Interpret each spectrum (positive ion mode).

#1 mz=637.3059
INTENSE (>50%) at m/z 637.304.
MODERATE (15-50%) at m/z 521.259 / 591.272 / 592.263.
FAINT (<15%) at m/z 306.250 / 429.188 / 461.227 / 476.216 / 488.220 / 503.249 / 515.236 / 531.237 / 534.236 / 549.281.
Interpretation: Ion formula probably C37H41N4O6+. This scan alone may not settle the call. Eluted at 10.3 min.
Peak formulas, by exact mass: 476.216: C27H30N3O5+; 503.249: C30H35N2O5+; 531.237: C33H31N4O3+; 534.236: C33H32N3O4+; 637.304: C37H41N4O6+ (precursor)
Structure candidates for C37H40N4O6 [M+H]+, most likely first: C=Cc1c2[nH]c(c1C)C=C1NC(=C3c4[nH]c(c(C)c4C(=O)C3C(=O)OC)C=c3[nH]c(c(C=O)c3CC)=C2)C(CCC(=O)OCC)C1C (0.13); CCOC(=O)C=Cc1c(C)c2cc3cc(C)c(cc4nc(cc5nc(cc1[nH]2)C(C)=C5CCC(=O)OC)C(CCC(=O)OC)=C4C)[nH]3 (0.07); CCOC(=O)C=Cc1c(C)c2cc3nc(cc4nc(cc5cc(C)c(cc1[nH]2)[nH]5)C(C)=C4CCC(=O)OC)C(CCC(=O)OC)=C3C (0.06); not listed (0.74)

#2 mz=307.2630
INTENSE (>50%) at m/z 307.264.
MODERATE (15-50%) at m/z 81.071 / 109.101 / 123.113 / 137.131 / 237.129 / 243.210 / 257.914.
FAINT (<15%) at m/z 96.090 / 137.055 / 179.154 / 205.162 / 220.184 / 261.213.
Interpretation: Ion formula C20H35O2+; adduct and structure open. Eluted at 11.1 min.

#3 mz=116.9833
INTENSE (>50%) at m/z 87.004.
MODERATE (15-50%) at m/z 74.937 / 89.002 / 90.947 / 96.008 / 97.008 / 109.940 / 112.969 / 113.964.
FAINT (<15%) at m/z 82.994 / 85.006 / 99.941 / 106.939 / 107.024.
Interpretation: Losses from the precursor: C3H6 to 74.937. Formula: undetermined. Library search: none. Eluted at 15.0 min.

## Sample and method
Organism: Citrus medica
Acquired on: maXis 4G
Preparation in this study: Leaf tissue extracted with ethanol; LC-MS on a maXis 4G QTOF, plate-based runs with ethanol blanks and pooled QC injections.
Extract: ethanol
Material: leaf
Strain: Citron
Dataset: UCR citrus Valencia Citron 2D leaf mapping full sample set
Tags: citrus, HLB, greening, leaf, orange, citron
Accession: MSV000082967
